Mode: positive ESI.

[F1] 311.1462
strong (>30%): 123.0418 [C5H8NaO2+] 237.1094 311.1474 [C14H24NaO6+ (precursor)]
medium (5-30%): 95.0862 [C7H11+] 109.1019 [C8H13+] 121.0632 [C6H10NaO+] 123.0810 [C8H11O+] 125.0214 [C4H6NaO3+] 179.0685 [C8H12NaO3+] 181.0845 [C8H14NaO3+] 193.0847 [C9H14NaO3+] 253.1046 [C11H18NaO5+] 266.1383 270.2799
Assignment: Ion C14H24NaO6+, likely [M+Na]+ of C14H24O6; structure open. (p = 0.82). tR 15.0 min.

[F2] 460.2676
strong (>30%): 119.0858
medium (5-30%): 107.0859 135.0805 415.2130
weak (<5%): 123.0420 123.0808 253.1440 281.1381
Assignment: Small ions: 135.0805 C9H11O+, 119.0858 C9H11+, 107.0859 C8H11+. Formula candidates: C26H38NO6+ 0.15. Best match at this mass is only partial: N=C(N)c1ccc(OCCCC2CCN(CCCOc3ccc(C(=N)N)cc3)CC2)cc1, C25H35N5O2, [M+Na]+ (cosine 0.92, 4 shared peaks). tR 15.1 min.

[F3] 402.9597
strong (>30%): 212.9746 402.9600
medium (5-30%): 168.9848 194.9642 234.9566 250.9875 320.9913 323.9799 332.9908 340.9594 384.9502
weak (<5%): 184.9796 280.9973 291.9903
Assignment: Reads as inorganic or metal-containing ion. (p = 0.80). tR 15.1 min.

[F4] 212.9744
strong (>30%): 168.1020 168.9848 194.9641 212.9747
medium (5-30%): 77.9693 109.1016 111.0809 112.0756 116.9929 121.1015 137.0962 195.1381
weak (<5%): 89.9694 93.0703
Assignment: Precursor loses H2O to 194.9641, CO2 to 168.9848. tR 15.1 min.

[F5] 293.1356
strong (>30%): 293.1361 [C14H22NaO5+ (precursor)]
medium (5-30%): 123.0418 [C5H8NaO2+] 123.0806 [C8H11O+] 219.7830 235.0943 [C11H16NaO4+] 235.1330 [C14H19O3+] 248.1484
weak (<5%): 78.1133 88.0234 149.0244 [C8H5O3+] 163.0733 [C8H12NaO2+] 265.7207
Assignment: Tentative composition C14H22NaO5+. (p = 0.71). tR 15.1 min.
Candidates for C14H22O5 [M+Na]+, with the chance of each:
0.11 2-[2-[2-(2-phenoxyethoxy)ethoxy]ethoxy]ethanol, OCCOCCOCCOCCOc1ccccc1
0.89 something else

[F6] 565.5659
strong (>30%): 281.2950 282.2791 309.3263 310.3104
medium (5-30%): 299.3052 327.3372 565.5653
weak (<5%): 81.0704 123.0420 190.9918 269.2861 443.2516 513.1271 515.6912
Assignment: [M+H]+ of C36H72N2O2; probably N-[2-(hexadecanoylamino)ethyl]octadecanamide, CCCCCCCCCCCCCCCCCC(=O)NCCNC(=O)CCCCCCCCCCCCCCC or a near isomer. tR 15.2 min.

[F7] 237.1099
strong (>30%): 237.1100 [C11H18NaO4+ (precursor)]
medium (5-30%): 95.0861 [C7H11+] 107.0860 [C8H11+] 109.0653 [C7H9O+] 123.0421 [C5H8NaO2+] 123.0810 [C8H11O+] 125.0963 [C8H13O+] 132.9873 135.1173 [C10H15+] 137.0962 [C9H13O+] 159.1169 177.0907 [C11H13O2+] 179.0682 [C8H12NaO3+] 179.1065 [C11H15O2+]
Assignment: Ion C11H18NaO4+, likely [M+Na]+ of C11H18O4; structure open. This scan alone may not settle the call. (p = 0.75). tR 15.3 min.

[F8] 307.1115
strong (>30%): 91.0548 [C7H7+] 128.0531 [C6H10NS+] 172.0429 [C7H10NO2S+] 307.1125 [C15H19N2O3S+ (precursor)]
medium (5-30%): 70.0659 [C4H8N+] 76.0222 [C2H6NS+] 85.0113 [C4H5S+] 126.0368 [C6H8NS+] 155.0823 [C7H11N2O2+] 189.0697 [C7H13N2O2S+] 194.0639 [C10H12NOS+] 249.1103 263.1228 [C14H19N2OS+] 266.1731
Assignment: Ion C15H19N2O3S+, likely [M+H]+ of C15H18N2O3S; structure open. (p = 0.76). tR 15.3 min.
Candidates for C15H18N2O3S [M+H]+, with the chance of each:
0.08 CC1=C(C(=O)O)NC(CNC(=O)Cc2ccccc2)SC1 (in silico)
0.03 CC1(C)SC(CNC(=O)Cc2ccccc2)N=C1C(=O)O (in silico)
0.89 something else

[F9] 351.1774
strong (>30%): 293.1363 [C14H22NaO5+] 351.1777 [C17H28NaO6+ (precursor)]
medium (5-30%): 107.0861 [C8H11+] 123.0418 [C5H8NaO2+] 123.0803 [C8H11O+] 137.0962 [C9H13O+] 179.0678 [C8H12NaO3+] 180.0395 212.9741 235.0938 237.1104 [C11H18NaO4+] 245.9967 291.1549 307.0851
Assignment: Tentative composition C17H28NaO6+. (p = 0.74). tR 15.3 min.

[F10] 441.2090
strong (>30%): 123.0415 [C5H8NaO2+] 137.0573 [C6H10NaO2+] 193.0838 [C9H14NaO3+] 197.0791 [C8H14NaO4+] 237.1104 [C11H18NaO4+] 251.1265 [C12H20NaO4+] 441.2079 [C20H34NaO9+ (precursor)]
medium (5-30%): 177.0893 [C9H14NaO2+] 179.0690 [C8H12NaO3+] 181.0829 209.0773 236.1502 278.0907 412.9610
Assignment: Tentative composition C20H34NaO9+. (p = 0.65). tR 15.3 min.

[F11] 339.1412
strong (>30%): 71.0862 [C5H11+] 81.0705 [C6H9+] 83.0862 [C6H11+] 95.0858 [C7H11+] 97.0653 [C6H9O+] 97.1017 [C7H13+] 98.1049 109.1017 [C8H13+] 121.1017 [C9H13+] 135.1168 [C10H15+] 209.0776 304.3078 322.3186 339.1411 [C15H24NaO7+ (precursor)]
Assignment: Ion C15H24NaO7+, likely [M+Na]+ of C15H24O7; structure open. (p = 0.87). tR 15.4 min.

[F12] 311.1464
strong (>30%): 123.0417 [C5H8NaO2+] 237.1101 [C11H18NaO4+] 311.1464 [C14H24NaO6+ (precursor)]
medium (5-30%): 95.0862 [C7H11+] 109.1017 [C8H13+] 121.0633 [C6H10NaO+] 123.0810 [C8H11O+] 137.0580 [C6H10NaO2+] 179.0677 [C8H12NaO3+] 181.0839 [C8H14NaO3+] 193.0840 [C9H14NaO3+] 197.0792 [C8H14NaO4+] 253.1044 266.1394
Assignment: Ion C14H24NaO6+, likely [M+Na]+ of C14H24O6; structure open. (p = 0.83). tR 15.4 min.

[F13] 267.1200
strong (>30%): 267.1203 [C12H20NaO5+ (precursor)]
medium (5-30%): 95.0859 [C7H11+] 98.9844 107.0862 [C8H11+] 109.1018 [C8H13+] 123.0421 [C5H8NaO2+] 123.0808 [C8H11O+] 169.0473 [C6H10NaO4+] 179.0683 [C8H12NaO3+] 193.0841 [C9H14NaO3+] 209.0788 [C9H14NaO4+] 209.1172 [C12H17O3+] 249.1476
weak (<5%): 81.0705 [C6H9+]
Assignment: Ion C12H20NaO5+, likely [M+Na]+ of C12H20O5; structure open. (p = 0.81). tR 15.4 min.

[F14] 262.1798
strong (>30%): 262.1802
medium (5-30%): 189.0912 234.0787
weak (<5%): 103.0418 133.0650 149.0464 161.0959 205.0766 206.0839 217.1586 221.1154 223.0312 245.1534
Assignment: Tentative composition C16H24NO2+. The call may need more than this one scan. tR 15.4 min.

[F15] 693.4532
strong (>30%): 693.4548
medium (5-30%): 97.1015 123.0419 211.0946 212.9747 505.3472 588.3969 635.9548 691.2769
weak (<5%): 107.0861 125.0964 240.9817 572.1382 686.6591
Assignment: Tentative composition C37H66NaO10+. This ion alone may not settle the call. tR 15.4 min.

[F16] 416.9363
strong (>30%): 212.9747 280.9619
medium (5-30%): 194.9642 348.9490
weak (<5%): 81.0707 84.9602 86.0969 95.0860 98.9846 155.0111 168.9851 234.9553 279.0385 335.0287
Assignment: Reads as inorganic or metal-containing ion. (p = 0.65). tR 15.5 min.

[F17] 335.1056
strong (>30%): 91.0547 [C7H7+] 130.0488 159.0918 [C10H11N2+] 162.0376 [C9H8NS+] 176.0705 [C10H10NO2+] 291.0974
medium (5-30%): 81.0453 [C4H5N2+] 100.0397 [C4H6NO2+] 116.0335 128.0333 128.0530 [C6H10NS+] 129.0565 177.0746 245.0892
Assignment: Ion formula C16H19N2O4S+; adduct and structure open. (p = 1.00). tR 15.5 min.

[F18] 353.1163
strong (>30%): 128.0530 [C6H10NS+] 160.0427 [C6H10NO2S+] 174.0584 [C7H12NO2S+] 309.1265
medium (5-30%): 91.0547 [C7H7+] 100.0397 [C4H6NO2+] 114.0375 [C5H8NS+] 136.0757 [C8H10NO+] 146.0634 [C6H12NOS+] 177.1024 [C10H13N2O+] 217.0643 [C8H13N2O3S+] 224.9681 242.9788 263.1209
Assignment: [M+H]+ of C16H20N2O5S; a weak lead is Benzylpenicilloic acid, CC1(C)SC(C(NC(=O)Cc2ccccc2)C(=O)O)NC1C(=O)O or something close to it. Class: Carboxylic acids and derivatives. (p = 0.52). tR 15.6 min.
Candidates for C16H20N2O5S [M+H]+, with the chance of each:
0.41 Benzylpenicilloic acid, CC1(C)SC(C(NC(=O)Cc2ccccc2)C(=O)O)NC1C(=O)O
0.07 CC1(C)C(C(=O)O)N2C(=O)C(NC(=O)Cc3ccccc3)C2[SH]1O
0.52 something else

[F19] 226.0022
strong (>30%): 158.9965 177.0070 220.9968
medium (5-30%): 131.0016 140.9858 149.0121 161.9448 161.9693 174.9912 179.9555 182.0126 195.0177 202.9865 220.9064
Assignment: Reads as metal adduct ion. (p = 0.77). tR 15.6 min.

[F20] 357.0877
strong (>30%): 181.0735 [C10H10N2Na+] 239.0789 [C12H12N2NaO2+] 357.0876 [C16H18N2NaO4S+ (precursor)]
medium (5-30%): 182.0241 198.0524 [C10H9NNaO2+] 209.0787 [C9H14NaO4+] 213.1388 [C14H17N2+] 313.0980
weak (<5%): 70.0657 86.0971 [C5H12N+] 123.0415 [C5H8NaO2+] 159.0920 [C10H11N2+] 251.7932 313.7912
Assignment: [M+Na]+ of C16H18N2O4S; a weak lead is Penicillin G, CC1(C)SC2C(NC(=O)Cc3ccccc3)C(=O)N2C1C(=O)O or something close to it. Class: Carboxylic acids and derivatives. (p = 0.68). tR 15.6 min.
Candidates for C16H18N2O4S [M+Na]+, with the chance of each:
0.68 Penicillin G, CC1(C)SC2C(NC(=O)Cc3ccccc3)C(=O)N2C1C(=O)O
0.08 benzylpenillic acid, CC1(C)SC2C(C(=O)O)N=C(Cc3ccccc3)N2C1C(=O)O
0.05 CC1(C)SC(C2N=C(Cc3ccccc3)OC2=O)NC1C(=O)O
0.05 Cc1ccc(C(=O)NC2C(=O)N3C2SC(C)(C)C3C(=O)O)cc1
0.05 COC1(N=Cc2ccccc2)C(=O)N2C(C(=O)O)C(C)(C)SC21
0.09 something else

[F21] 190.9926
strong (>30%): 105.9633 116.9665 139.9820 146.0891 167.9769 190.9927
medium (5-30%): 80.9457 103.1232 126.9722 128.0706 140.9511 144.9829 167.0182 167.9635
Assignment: Reads as inorganic or metal-containing ion. (p = 0.65). tR 15.7 min.

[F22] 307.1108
strong (>30%): 91.0547 [C7H7+] 128.0530 [C6H10NS+] 172.0427 [C7H10NO2S+] 194.0632 [C10H12NOS+] 307.1112 [C15H19N2O3S+ (precursor)]
medium (5-30%): 70.0658 [C4H8N+] 76.0222 [C2H6NS+] 85.0112 [C4H5S+] 126.0374 [C6H8NS+] 136.0759 [C8H10NO+] 155.0816 [C7H11N2O2+] 189.0692 [C7H13N2O2S+] 263.1214 [C14H19N2OS+] 273.1226
Assignment: Ion C15H19N2O3S+, likely [M+H]+ of C15H18N2O3S; structure open. (p = 0.76). tR 15.7 min.
Candidates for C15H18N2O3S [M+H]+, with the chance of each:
0.08 CC1=C(C(=O)O)NC(CNC(=O)Cc2ccccc2)SC1 (in silico)
0.03 CC1(C)SC(CNC(=O)Cc2ccccc2)N=C1C(=O)O (in silico)
0.89 something else

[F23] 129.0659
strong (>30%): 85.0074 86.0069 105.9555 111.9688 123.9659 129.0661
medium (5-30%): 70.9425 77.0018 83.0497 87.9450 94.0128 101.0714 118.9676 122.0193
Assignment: Tentative composition C5H9N2O2+. The call may need more than this one scan. Much of the strong signal is not assigned to this ion. tR 15.7 min.

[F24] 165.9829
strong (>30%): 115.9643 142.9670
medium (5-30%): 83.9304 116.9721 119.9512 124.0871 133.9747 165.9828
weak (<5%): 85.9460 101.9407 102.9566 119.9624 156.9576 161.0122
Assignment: Reads as inorganic or metal-containing ion. (p = 0.80). tR 15.7 min.

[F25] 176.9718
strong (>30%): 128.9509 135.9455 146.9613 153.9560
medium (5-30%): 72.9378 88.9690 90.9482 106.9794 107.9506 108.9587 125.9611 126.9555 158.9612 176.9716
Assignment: Reads as inorganic or metal-containing ion. (p = 0.80). tR 15.7 min.

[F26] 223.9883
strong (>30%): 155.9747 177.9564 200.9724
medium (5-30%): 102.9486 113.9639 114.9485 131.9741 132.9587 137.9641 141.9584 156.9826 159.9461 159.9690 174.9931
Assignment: Reads as inorganic or metal-containing ion. (p = 0.80). tR 15.7 min.

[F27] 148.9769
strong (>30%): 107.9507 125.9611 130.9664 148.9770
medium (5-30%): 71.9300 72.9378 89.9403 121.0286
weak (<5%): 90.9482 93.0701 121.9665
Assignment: Reads as inorganic or metal-containing ion. (p = 0.80). tR 15.7 min.

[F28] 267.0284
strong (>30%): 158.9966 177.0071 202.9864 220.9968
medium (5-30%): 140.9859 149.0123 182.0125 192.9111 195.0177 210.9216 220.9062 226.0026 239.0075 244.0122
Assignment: Reads as metal adduct ion. (p = 0.76). tR 15.7 min.

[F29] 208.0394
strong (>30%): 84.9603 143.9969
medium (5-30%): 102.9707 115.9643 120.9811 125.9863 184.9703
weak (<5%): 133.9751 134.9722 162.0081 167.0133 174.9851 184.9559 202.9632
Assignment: Reads as calcium adduct ion (CaC7H10N3O2+). (p = 0.80). tR 15.8 min.

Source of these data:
Organism listed for the study: Streptomyces
MS platform: Q Exactive
Study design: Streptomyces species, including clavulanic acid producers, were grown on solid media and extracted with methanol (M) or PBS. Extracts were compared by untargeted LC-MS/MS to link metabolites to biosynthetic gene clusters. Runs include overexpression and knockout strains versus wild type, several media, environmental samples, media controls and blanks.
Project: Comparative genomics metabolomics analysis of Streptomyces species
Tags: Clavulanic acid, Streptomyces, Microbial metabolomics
